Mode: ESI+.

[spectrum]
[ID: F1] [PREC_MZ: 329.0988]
117.031 (rel. int. 34)
145.027 (rel. int. 100) [C9H5O2+]
149.059 (rel. int. 28) [C9H9O2+]
177.053 (rel. int. 98) [C10H9O3+]
178.056 (rel. int. 14)
196.077 (rel. int. 11)
226.121 (rel. int. 96)
227.068 (rel. int. 11) [C14H11O3+]
227.123 (rel. int. 18)
329.100 (rel. int. 22) [precursor]
ID: C16H18NaO6+; most likely C16H18O6 as [M+Na]+. No structure assigned. RT 3.4 min.

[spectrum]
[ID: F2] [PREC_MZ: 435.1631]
125.096 (rel. int. 14)
173.058 (rel. int. 41) [C11H9O2+]
175.038 (rel. int. 100) [C10H7O3+]
189.054 (rel. int. 15)
201.054 (rel. int. 38)
229.050 (rel. int. 19)
247.061 (rel. int. 15)
313.103 (rel. int. 15)
433.221 (rel. int. 18)
435.164 (rel. int. 24) [precursor]
ID: Best ion formula, uncertain: C20H28NaO9+. A better scan would help confirm this. RT 3.5 min.

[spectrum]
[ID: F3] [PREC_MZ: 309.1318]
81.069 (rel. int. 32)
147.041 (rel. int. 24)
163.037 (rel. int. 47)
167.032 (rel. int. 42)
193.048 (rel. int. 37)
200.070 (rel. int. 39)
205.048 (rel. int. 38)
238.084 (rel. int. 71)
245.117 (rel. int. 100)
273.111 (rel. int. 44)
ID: Best ion formula, uncertain: C16H21O6+. RT 3.5 min.

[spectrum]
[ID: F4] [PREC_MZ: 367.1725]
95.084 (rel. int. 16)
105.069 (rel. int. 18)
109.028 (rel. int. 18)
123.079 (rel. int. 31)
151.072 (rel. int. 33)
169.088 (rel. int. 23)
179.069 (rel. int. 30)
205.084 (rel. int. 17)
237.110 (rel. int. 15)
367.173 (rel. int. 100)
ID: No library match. No formula scored well. Low-mass fragments fit 105.069 C8H9+, 95.084 C7H11+. RT 3.5 min.

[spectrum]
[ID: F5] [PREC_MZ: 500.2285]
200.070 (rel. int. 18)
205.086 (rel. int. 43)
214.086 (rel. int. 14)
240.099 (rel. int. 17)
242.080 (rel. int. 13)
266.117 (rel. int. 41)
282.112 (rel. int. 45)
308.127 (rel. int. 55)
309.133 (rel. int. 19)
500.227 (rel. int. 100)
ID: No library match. No formula scored well. RT 3.6 min.

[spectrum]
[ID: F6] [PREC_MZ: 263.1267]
91.054 (rel. int. 13) [C7H7+]
129.070 (rel. int. 12) [C10H9+]
133.028 (rel. int. 19) [C8H5O2+]
157.064 (rel. int. 22) [C11H9O+]
161.022 (rel. int. 100) [C9H5O3+]
162.067 (rel. int. 12)
175.075 (rel. int. 24) [C11H11O2+ (loss of C4H8O2)]
199.073 (rel. int. 14) [C13H11O2+ (loss of C2H8O2)]
203.070 (rel. int. 60)
245.118 (rel. int. 27)
ID: C15H19O4+; most likely C15H18O4 as [M+H]+. No structure assigned. RT 3.7 min.

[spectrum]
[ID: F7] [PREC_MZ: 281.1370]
147.078 (rel. int. 13) [C10H11O+]
157.064 (rel. int. 10)
161.022 (rel. int. 41)
175.074 (rel. int. 29) [C11H11O2+]
203.069 (rel. int. 100) [C12H11O3+ (loss of C3H10O2)]
204.075 (rel. int. 10)
217.086 (rel. int. 9)
217.122 (rel. int. 33) [C14H17O2+ (loss of CH2O2 + H2O)]
245.116 (rel. int. 86) [C15H17O3+ (loss of 2 H2O)]
246.120 (rel. int. 12)
ID: [M+H]+ of C15H20O5; best candidate, uncertain: CC(C)C1CCC2=C(C(=O)OC2)C1C=C(CO)C(=O)O. Class: Prenol lipids. RT 3.7 min.
Chance of each structure for C15H20O5 [M+H]+: CC(C)C1CCC2=C(C(=O)OC2)C1C=C(CO)C(=O)O (0.51) | none of these (0.49)

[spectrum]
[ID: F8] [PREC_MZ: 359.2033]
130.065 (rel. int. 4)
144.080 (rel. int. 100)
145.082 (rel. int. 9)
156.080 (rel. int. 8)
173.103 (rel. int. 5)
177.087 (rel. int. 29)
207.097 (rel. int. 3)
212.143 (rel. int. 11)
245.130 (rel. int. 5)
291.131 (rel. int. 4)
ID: Best ion formula, uncertain: C22H31O2S+. A better scan would help confirm this. Much of the strong signal is not assigned to this ion. RT 3.7 min.

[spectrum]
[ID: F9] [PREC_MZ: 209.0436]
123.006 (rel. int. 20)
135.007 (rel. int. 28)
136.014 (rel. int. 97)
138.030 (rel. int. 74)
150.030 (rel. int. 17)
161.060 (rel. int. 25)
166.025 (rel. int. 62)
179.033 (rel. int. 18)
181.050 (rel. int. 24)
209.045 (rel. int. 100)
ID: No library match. Candidate ion formulas, none certain: C10H9O5+ 0.90. RT 3.8 min.

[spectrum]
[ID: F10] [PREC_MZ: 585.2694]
123.041 (rel. int. 48)
125.094 (rel. int. 50) [C8H13O+]
151.037 (rel. int. 24) [C8H7O3+]
169.048 (rel. int. 52) [C8H9O4+]
181.049 (rel. int. 20) [C9H9O4+]
193.048 (rel. int. 23) [C10H9O4+]
275.126 (rel. int. 47) [C16H19O4+]
293.138 (rel. int. 100)
294.141 (rel. int. 29)
433.059 (rel. int. 23)
ID: The ion is C32H41O10+. RT 3.9 min.

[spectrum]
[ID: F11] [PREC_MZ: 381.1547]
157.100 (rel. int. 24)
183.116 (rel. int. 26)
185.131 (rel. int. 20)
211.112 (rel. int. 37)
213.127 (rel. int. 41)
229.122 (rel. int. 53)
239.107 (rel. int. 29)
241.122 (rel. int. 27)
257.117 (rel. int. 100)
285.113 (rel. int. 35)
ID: The ion is C19H25O8+. Another ion of the same compound would help confirm this. RT 3.9 min.

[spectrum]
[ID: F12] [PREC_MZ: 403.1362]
97.064 (rel. int. 7) [C6H9O+]
163.038 (rel. int. 100) [C9H7O3+]
177.087 (rel. int. 46) [C9H14NaO2+]
179.067 (rel. int. 19) [C8H12NaO3+]
181.050 (rel. int. 23)
187.146 (rel. int. 20)
189.161 (rel. int. 14) [C14H21+]
387.218 (rel. int. 32)
401.231 (rel. int. 13)
403.137 (rel. int. 43) [precursor]
ID: Best ion formula, uncertain: C19H24NaO8+. RT 4.0 min.

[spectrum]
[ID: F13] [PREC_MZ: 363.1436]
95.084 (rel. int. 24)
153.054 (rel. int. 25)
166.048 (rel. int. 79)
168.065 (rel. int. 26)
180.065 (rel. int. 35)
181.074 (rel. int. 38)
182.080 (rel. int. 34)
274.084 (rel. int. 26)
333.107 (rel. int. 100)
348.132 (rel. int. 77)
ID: The ion is C19H23O7+. A better scan would help confirm this. RT 4.0 min.

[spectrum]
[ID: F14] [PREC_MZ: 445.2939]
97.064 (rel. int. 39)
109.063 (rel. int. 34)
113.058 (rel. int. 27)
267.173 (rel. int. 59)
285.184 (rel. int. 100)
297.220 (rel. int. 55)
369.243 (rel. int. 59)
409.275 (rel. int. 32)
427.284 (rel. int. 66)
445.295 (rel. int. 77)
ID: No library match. No formula scored well. RT 4.0 min.

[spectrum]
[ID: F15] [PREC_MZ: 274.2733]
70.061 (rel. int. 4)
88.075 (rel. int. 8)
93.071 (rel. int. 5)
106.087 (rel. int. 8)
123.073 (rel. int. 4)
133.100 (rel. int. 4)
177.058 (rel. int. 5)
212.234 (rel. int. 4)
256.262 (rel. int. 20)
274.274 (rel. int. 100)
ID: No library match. No formula scored well. Losses from the precursor: H2O to 256.262. Low-mass fragments fit 88.075 C4H10NO+. RT 4.1 min.

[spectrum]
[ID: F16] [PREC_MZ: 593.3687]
157.100 (rel. int. 5) [C12H13+]
253.194 (rel. int. 35) [C19H25+]
254.197 (rel. int. 7)
271.205 (rel. int. 100) [C19H27O+]
272.209 (rel. int. 20)
355.262 (rel. int. 12)
413.305 (rel. int. 39)
414.308 (rel. int. 13)
431.315 (rel. int. 20)
432.318 (rel. int. 6)
ID: [M+H]+ of C33H52O9; a weak lead is CC1C2C(CC3C4CC=C5CC(O)CCC5(C)C4CCC32C)OC12CCC(C)(COC1OC(CO)C(O)C(O)C1O)O2 or something close to it. Class: Steroids and steroid derivatives. RT 4.2 min.

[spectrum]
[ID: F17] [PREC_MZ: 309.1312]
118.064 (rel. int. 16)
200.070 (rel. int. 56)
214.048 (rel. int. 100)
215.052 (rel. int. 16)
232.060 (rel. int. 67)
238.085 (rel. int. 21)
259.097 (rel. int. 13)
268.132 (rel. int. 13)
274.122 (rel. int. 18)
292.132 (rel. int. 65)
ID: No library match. No formula scored well. Low-mass fragments fit 118.064 C8H8N+. RT 4.2 min.

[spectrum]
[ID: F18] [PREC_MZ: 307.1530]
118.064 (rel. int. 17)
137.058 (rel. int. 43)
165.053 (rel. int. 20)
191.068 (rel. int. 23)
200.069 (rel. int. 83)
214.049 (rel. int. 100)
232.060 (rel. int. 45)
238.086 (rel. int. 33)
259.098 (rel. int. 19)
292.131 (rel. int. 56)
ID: Best ion formula, uncertain: C17H23O5+. RT 4.2 min.

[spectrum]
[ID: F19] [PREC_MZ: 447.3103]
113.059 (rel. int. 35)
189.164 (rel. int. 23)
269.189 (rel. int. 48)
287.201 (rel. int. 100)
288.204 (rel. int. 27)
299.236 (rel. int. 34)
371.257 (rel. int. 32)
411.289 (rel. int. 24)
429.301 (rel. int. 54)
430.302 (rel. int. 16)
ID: Best ion formula, uncertain: C27H43O5+. A better scan would help confirm this. RT 4.2 min.

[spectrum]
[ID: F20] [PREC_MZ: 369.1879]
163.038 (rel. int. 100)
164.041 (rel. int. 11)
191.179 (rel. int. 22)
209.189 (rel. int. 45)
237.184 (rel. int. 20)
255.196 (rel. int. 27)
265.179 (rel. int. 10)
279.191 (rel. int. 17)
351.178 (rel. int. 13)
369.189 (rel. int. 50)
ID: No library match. No formula scored well. RT 4.3 min.

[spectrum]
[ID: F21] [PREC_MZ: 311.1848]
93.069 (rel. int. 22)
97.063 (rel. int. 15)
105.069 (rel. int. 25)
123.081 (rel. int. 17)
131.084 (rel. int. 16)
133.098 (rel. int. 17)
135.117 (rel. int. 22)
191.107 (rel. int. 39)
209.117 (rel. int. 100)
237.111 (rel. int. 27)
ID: C17H27O5+; most likely C17H26O5 as [M+H]+. No structure assigned. RT 4.3 min.

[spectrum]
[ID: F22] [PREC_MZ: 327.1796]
95.085 (rel. int. 71) [C7H11+]
105.068 (rel. int. 71) [C8H9+]
119.084 (rel. int. 91) [C9H11+]
133.099 (rel. int. 68) [C10H13+]
175.147 (rel. int. 99) [C13H19+]
199.147 (rel. int. 72) [C15H19+]
203.141 (rel. int. 65) [C14H19O+]
217.157 (rel. int. 100) [C15H21O+]
235.169 (rel. int. 99)
245.154 (rel. int. 93)
ID: C17H27O6+; most likely C17H26O6 as [M+H]+. No structure assigned. RT 4.4 min.
Chance of each structure for C17H26O6 [M+H]+: 2-(1-carboxyundec-10-enyl)-5-oxooxolane-2-carboxylic acid, C=CCCCCCCCCC(C(=O)O)C1(C(=O)O)CCC(=O)O1 (0.29) | CCCCCCC1C=CC(C(C)C(=O)O)C(C(=O)O)C1C(=O)O (0.04) | CCCCCCC1C=CC(CCC(=O)O)C(C(=O)O)C1C(=O)O (0.03) | none of these (0.64)

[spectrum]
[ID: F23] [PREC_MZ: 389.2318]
135.042 (rel. int. 5) [C8H7O2+]
163.038 (rel. int. 100) [C9H7O3+]
164.041 (rel. int. 9)
181.048 (rel. int. 43) [C9H9O4+]
189.163 (rel. int. 5) [C14H21+]
191.178 (rel. int. 8) [C14H23+]
353.211 (rel. int. 8)
371.221 (rel. int. 16)
372.224 (rel. int. 4)
376.259 (rel. int. 6)
ID: [M+H]+ of C23H32O5; a weak lead is Mer-NF5003E, CC1CCC2C(C)(C)C(O)CCC2(C)C12Cc1c(O)cc(CO)c(C=O)c1O2 or something close to it. RT 4.4 min.
Chance of each structure for C23H32O5 [M+H]+: Mer-NF5003E, CC1CCC2C(C)(C)C(O)CCC2(C)C12Cc1c(O)cc(CO)c(C=O)c1O2 (0.36) | Myrothecisin D, CC1CCC2C(=CCC(O)C2(C)C)C1(C)Cc1c(O)cc(CO)c(C=O)c1O (0.19) | CC1CCC2C(C)(C)C(O)CCC2(C)C12Cc1c(cc(CO)c(C=O)c1O)O2 (0.13) | none of these (0.32)

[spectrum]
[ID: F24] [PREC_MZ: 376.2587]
208.142 (rel. int. 5) [C11H18N3O+]
209.127 (rel. int. 17) [C11H17N2O2+]
218.127 (rel. int. 6) [C12H16N3O+]
219.113 (rel. int. 3)
275.174 (rel. int. 14) [C16H23N2O2+]
292.202 (rel. int. 29)
293.186 (rel. int. 17)
302.186 (rel. int. 29) [C19H26O3+•]
303.187 (rel. int. 5)
376.258 (rel. int. 100) [precursor]
ID: [M+H]+ of C21H33N3O3; best candidate, uncertain: CC(C)(C)C(=O)Nc1cc(NC(=O)C(C)(C)C)cc(NC(=O)C(C)(C)C)c1. Class: Benzene and substituted derivatives. RT 4.5 min.
Chance of each structure for C21H33N3O3 [M+H]+: CC(C)(C)C(=O)Nc1cc(NC(=O)C(C)(C)C)cc(NC(=O)C(C)(C)C)c1 (0.69) | none of these (0.31)

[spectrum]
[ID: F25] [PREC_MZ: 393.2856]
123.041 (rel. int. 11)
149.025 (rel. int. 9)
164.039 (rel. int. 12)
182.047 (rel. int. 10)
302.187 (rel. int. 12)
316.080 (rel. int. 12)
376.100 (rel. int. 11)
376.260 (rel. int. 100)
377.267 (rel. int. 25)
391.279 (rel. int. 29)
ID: The ion is C21H37N4O3+. A better scan would help confirm this. RT 4.5 min.

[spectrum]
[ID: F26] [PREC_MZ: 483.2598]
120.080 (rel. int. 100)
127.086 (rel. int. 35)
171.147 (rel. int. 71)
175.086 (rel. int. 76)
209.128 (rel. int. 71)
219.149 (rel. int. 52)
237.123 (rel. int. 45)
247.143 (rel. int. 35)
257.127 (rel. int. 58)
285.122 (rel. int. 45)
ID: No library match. No formula scored well. Low-mass fragments fit 127.086 C6H11N2O+, 120.080 C8H10N+. Commonly read as 120.080 (phenylalanine immonium), though other structures fit. RT 4.5 min.

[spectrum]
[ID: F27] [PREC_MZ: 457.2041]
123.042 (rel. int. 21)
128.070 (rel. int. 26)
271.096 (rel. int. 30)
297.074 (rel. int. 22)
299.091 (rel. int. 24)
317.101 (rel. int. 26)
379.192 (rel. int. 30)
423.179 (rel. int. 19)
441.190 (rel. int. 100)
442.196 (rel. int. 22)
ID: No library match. No formula scored well. Low-mass fragments fit 128.070 C6H10NO2+. RT 4.5 min.

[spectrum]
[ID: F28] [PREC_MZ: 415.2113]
109.064 (rel. int. 7) [C7H9O+]
119.084 (rel. int. 100) [C9H11+]
120.087 (rel. int. 11)
121.100 (rel. int. 5) [C9H13+]
123.042 (rel. int. 6)
135.079 (rel. int. 17) [C9H11O+]
163.038 (rel. int. 7) [C9H7O3+]
203.141 (rel. int. 5) [C14H19O+]
209.079 (rel. int. 5) [C11H13O4+]
413.287 (rel. int. 9)
ID: The ion is C24H31O6+. RT 4.6 min.
Chance of each structure: COCC(Cc1ccc(OC)c(OC)c1)C(COC)Cc1cc(OC)c2c(c1)OCO2 as [M+H-H2O]+ (0.30) | Dimethyldibenzylidene sorbitol, Cc1ccc(C2OC3COC(c4ccc(C)c(C)c4)OC3C(C(O)CO)O2)cc1C as [M+H]+ (0.13) | none of these (0.57)

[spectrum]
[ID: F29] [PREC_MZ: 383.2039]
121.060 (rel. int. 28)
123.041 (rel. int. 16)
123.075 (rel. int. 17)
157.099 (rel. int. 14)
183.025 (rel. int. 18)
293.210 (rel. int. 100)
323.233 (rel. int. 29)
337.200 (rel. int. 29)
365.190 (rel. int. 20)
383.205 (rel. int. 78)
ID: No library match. Candidate ion formulas, none certain: C18H32NaO7+ 0.19. Losses from the precursor: H2O to 365.190. RT 4.6 min.

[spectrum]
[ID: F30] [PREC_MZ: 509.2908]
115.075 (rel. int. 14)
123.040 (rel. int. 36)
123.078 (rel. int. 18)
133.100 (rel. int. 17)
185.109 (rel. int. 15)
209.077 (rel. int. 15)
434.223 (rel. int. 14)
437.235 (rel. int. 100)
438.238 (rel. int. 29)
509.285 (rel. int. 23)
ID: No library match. No formula scored well. Low-mass fragments fit 133.100 C10H13+, 115.075 C6H11O2+. RT 4.7 min.

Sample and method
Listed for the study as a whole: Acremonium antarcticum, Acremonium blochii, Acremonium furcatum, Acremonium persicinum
Instrument: impact HD
Study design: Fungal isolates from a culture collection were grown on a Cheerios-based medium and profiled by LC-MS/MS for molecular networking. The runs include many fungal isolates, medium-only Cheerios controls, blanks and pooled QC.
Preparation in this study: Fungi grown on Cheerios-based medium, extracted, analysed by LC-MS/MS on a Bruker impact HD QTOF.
Medium: Cheerios-based medium
Method: LC-MS/MS, Bruker impact HD
Data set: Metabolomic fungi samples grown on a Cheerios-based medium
